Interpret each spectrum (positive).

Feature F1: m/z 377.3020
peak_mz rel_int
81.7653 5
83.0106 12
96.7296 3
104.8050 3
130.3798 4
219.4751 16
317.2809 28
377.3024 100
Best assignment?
Tentative composition C22H42NaO3+. Eluted at 6.3 min.

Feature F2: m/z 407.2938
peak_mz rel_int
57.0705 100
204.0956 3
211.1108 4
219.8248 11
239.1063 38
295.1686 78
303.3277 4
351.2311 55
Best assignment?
Tentative composition C28H39O2+. Eluted at 6.3 min.
Structure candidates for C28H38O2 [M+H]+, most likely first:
CC(C)(C)c1cc2c(c(-c3c(O)c(C(C)(C)C)cc4c3CCCC4)c1O)CCCC2: 0.26
CC(C)=CC1=CC(=C2C=C(C(C)(C)C)C(=O)C(C(C)(C)C)=C2)C=C(C(C)(C)C)C1=O: 0.05
CC(C)C1=CC(=C=C2C=C(C(C)(C)C)C(=O)C(C(C)(C)C)=C2)C=C(C(C)(C)C)C1=O (in silico): 0.03
none of these: 0.66
Peaks:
57.0705: C4H9+
239.1063: C16H15O2+
295.1686: C20H23O2+

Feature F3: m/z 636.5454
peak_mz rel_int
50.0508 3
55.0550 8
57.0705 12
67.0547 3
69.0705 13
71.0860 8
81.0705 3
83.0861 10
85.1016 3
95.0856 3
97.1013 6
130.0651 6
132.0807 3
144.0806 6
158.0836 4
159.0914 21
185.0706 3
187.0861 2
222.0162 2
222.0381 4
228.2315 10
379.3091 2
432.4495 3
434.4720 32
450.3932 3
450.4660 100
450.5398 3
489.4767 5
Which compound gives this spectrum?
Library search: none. Formula: undetermined. Small ions: 159.0914 C10H11N2+, 144.0806 C10H10N+, 130.0651 C9H8N+, 97.1013 C7H13+, 71.0860 C5H11+. Possible markers: 159.0914 (tryptophan immonium). Eluted at 6.3 min.

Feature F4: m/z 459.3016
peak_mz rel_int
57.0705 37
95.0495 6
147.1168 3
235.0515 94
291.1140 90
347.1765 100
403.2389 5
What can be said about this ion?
C28H44O3P+; most likely C28H43O3P as [M+H]+. No structure assigned. Likely class: Benzene and substituted derivatives. Eluted at 6.4 min.
Structure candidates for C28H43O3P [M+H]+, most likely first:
bis(2,4-ditert-butylphenyl) hydrogen phosphite, CC(C)(C)c1ccc(OP(O)Oc2ccc(C(C)(C)C)cc2C(C)(C)C)c(C(C)(C)C)c1: 0.49
bis(3,5-ditert-butylphenyl) hydrogen phosphite, CC(C)(C)c1cc(OP(O)Oc2cc(C(C)(C)C)cc(C(C)(C)C)c2)cc(C(C)(C)C)c1: 0.03
bis(3,4-ditert-butylphenyl) hydrogen phosphite, CC(C)(C)c1ccc(OP(O)Oc2ccc(C(C)(C)C)c(C(C)(C)C)c2)cc1C(C)(C)C: 0.03
none of these: 0.45
Peaks:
57.0705: C4H9+
235.0515: C12H12O3P+
291.1140: C16H20O3P+
347.1765: C20H28O3P+
403.2389: C24H36O3P+ (C4H8 lost)

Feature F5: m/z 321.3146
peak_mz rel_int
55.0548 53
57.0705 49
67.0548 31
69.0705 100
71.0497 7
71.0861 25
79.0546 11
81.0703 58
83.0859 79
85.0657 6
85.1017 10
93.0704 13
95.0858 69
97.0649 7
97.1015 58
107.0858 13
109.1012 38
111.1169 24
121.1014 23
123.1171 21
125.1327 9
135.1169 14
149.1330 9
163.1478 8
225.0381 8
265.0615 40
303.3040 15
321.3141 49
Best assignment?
C22H41O+; most likely C22H42O2 as [M+H-H2O]+. No structure assigned. Likely class: Fatty Acyls. Eluted at 6.4 min.
Peaks:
55.0548: C4H7+
57.0705: C4H9+
67.0548: C5H7+
69.0705: C5H9+
71.0497: C4H7O+
71.0861: C5H11+
79.0546: C6H7+
81.0703: C6H9+
83.0859: C6H11+
85.0657: C5H9O+
85.1017: C6H13+
93.0704: C7H9+
95.0858: C7H11+
97.0649: C6H9O+
97.1015: C7H13+
107.0858: C8H11+
109.1012: C8H13+
111.1169: C8H15+
121.1014: C9H13+
123.1171: C9H15+
125.1327: C9H17+
135.1169: C10H15+
149.1330: C11H17+
163.1478: C12H19+
303.3040: C22H39+ (H2O lost)
321.3141: C22H41O+ precursor

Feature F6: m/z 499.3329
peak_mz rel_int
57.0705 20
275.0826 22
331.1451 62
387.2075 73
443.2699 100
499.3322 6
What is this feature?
Tentative composition C31H48O3P+. Eluted at 6.4 min.

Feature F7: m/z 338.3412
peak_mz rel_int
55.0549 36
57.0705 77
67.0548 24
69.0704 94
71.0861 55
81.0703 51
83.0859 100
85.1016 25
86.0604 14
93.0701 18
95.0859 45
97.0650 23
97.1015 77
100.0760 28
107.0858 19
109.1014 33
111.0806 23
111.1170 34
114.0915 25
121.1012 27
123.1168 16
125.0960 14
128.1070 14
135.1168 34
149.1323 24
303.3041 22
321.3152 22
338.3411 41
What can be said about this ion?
C22H44NO+; most likely C22H43NO as [M+H]+. No structure assigned. Likely class: Fatty Acyls. Eluted at 6.4 min.
Peaks:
55.0549: C4H7+
57.0705: C4H9+
67.0548: C5H7+
69.0704: C5H9+
71.0861: C5H11+
81.0703: C6H9+
83.0859: C6H11+
85.1016: C6H13+
86.0604: C4H8NO+
93.0701: C7H9+
95.0859: C7H11+
97.0650: C6H9O+
97.1015: C7H13+
100.0760: C5H10NO+
107.0858: C8H11+
109.1014: C8H13+
111.0806: C7H11O+
111.1170: C8H15+
114.0915: C6H12NO+
121.1012: C9H13+
123.1168: C9H15+
125.0960: C8H13O+
128.1070: C7H14NO+
135.1168: C10H15+
149.1323: C11H17+
303.3041: C22H39+ (H2O + NH3 lost)
321.3152: C22H41O+ (NH3 lost)
338.3411: C22H44NO+ precursor

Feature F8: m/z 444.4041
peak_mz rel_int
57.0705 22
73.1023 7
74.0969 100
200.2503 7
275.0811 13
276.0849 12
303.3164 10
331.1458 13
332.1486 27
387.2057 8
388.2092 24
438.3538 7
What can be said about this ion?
Tentative composition C26H54NO4+. This scan alone may not settle the call. Eluted at 6.4 min.
Structure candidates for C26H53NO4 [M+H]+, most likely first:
(1-hydroxy-3-octadecoxypropan-2-yl) N-butylcarbamate, CCCCCCCCCCCCCCCCCCOCC(CO)OC(=O)NCCCC: 0.17
none of these: 0.83
Peaks:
57.0705: C4H9+
74.0969: C4H12N+

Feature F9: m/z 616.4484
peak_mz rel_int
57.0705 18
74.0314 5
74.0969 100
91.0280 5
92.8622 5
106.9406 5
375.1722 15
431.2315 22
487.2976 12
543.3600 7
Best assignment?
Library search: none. Ranked ion formulas (unconfirmed): C37H63NO4P+ (score 0.16, explains 53%). Small ions: 74.0969 C4H12N+. Eluted at 6.4 min.

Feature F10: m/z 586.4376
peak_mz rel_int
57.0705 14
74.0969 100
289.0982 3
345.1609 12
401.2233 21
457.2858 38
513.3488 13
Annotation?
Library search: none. Ranked ion formulas (unconfirmed): C36H61NO3P+ (score 0.16, explains 84%). Small ions: 74.0969 C4H12N+. Eluted at 6.4 min.

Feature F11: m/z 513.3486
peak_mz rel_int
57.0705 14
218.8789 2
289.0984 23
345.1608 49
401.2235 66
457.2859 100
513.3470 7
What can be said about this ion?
Tentative composition C32H50O3P+. Eluted at 6.4 min.
Structure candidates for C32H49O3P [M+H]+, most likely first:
CC(C)COp1oc2c(C(C)(C)C)cc(C(C)(C)C)cc2c2cc(C(C)(C)C)cc(C(C)(C)C)c2o1: 0.06
CCCCOp1oc2c(C(C)(C)C)cc(C(C)(C)C)cc2c2cc(C(C)(C)C)cc(C(C)(C)C)c2o1 (in silico): 0.05
none of these: 0.89
Peaks:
57.0705: C4H9+
289.0984: C16H18O3P+
345.1608: C20H26O3P+
401.2235: C24H34O3P+
457.2859: C28H42O3P+ (C4H8 lost)
513.3470: C32H50O3P+ precursor

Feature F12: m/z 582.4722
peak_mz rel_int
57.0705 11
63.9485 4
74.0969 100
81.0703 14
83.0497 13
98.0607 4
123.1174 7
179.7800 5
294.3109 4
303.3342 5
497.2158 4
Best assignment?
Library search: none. Ranked ion formulas (unconfirmed): C34H64NO6+ (score 0.69, explains 55%). Assuming C34H64NO6+: fragments: 123.1174 C9H15+, 83.0497 C5H7O+, 81.0703 C6H9+, 57.0705 C4H9+. Eluted at 6.5 min.

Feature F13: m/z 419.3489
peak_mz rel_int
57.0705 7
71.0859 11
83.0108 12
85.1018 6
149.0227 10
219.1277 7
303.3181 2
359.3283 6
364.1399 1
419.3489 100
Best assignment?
Tentative composition C25H48NaO3+. Eluted at 6.5 min.
Peaks:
57.0705: C4H9+
71.0859: C5H11+
83.0108: C2H4NaO2+
85.1018: C6H13+
359.3283: C23H44NaO+ (C2H4O2 lost)
419.3489: C25H48NaO3+ precursor

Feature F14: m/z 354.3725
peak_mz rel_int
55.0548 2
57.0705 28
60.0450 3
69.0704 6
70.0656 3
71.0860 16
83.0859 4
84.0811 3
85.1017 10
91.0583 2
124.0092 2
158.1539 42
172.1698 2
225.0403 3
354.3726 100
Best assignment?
C23H48NO+; most likely C23H47NO as [M+H]+. No structure assigned. Eluted at 6.5 min.
Peaks:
55.0548: C4H7+
57.0705: C4H9+
60.0450: C2H6NO+
69.0704: C5H9+
70.0656: C4H8N+
71.0860: C5H11+
83.0859: C6H11+
84.0811: C5H10N+
85.1017: C6H13+
158.1539: C9H20NO+
172.1698: C10H22NO+
354.3726: C23H48NO+ precursor

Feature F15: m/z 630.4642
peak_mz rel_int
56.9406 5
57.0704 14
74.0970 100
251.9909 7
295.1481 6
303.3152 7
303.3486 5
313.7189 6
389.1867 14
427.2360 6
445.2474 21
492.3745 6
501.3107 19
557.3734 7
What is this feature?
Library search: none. Formula: undetermined. Small ions: 74.0970 C4H12N+, 57.0704 C4H9+. Eluted at 6.5 min.

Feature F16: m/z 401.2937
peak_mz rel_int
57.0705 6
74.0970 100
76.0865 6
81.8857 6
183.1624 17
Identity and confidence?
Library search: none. Formula: undetermined. Small ions: 76.0865 C2H10N3+, 74.0970 C4H12N+. Eluted at 6.5 min.

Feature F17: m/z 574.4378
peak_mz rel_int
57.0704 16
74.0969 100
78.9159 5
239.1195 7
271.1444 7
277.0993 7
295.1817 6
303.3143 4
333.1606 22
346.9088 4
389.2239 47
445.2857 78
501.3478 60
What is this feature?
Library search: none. Formula: undetermined. Small ions: 74.0969 C4H12N+, 57.0704 C4H9+. Eluted at 6.6 min.

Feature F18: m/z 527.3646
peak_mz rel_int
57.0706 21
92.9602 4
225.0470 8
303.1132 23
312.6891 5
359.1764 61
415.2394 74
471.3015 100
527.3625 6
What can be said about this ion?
Tentative composition C33H52O3P+. Likely class: Benzene and substituted derivatives. Eluted at 6.6 min.
Structure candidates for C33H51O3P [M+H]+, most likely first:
CCCCC(CC)COp1oc2c(C)cc(C(C)(C)C)cc2c2cc(C(C)(C)C)cc(C(C)(C)C)c2o1: 0.04
CCCCOP1Oc2c(cc(C(C)(C)C)cc2C(C)(C)C)Cc2cc(C(C)(C)C)cc(C(C)(C)C)c2O1 (in silico): 0.03
CC(C)(C)c1cc2c(c(C(C)(C)C)c1)OP(=O)(Oc1c(C(C)(C)C)cc(C(C)(C)C)cc1C(C)(C)C)C2: 0.03
CC(C)(C)OP1Oc2c(cc(C(C)(C)C)cc2C(C)(C)C)Cc2cc(C(C)(C)C)cc(C(C)(C)C)c2O1: 0.03
none of these: 0.87
Peaks:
57.0706: C4H9+
415.2394: C25H36O3P+
471.3015: C29H44O3P+ (C4H8 lost)
527.3625: C33H52O3P+ precursor

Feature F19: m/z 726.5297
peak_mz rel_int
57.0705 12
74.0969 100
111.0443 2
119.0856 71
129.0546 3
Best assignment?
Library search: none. Ranked ion formulas (unconfirmed): C44H72NO7+ (score 0.78, explains 80%). Top candidate: [M+H]+ of C44H71NO7. Assuming C44H72NO7+: fragments: 119.0856 C9H11+, 74.0969 C4H12N+, 57.0705 C4H9+. Eluted at 6.6 min.

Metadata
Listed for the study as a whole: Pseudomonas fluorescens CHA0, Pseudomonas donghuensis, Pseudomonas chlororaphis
Instrument: Q Exactive HF
Preparation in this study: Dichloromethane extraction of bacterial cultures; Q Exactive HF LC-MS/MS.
Run details: extract: dichloromethane
Project: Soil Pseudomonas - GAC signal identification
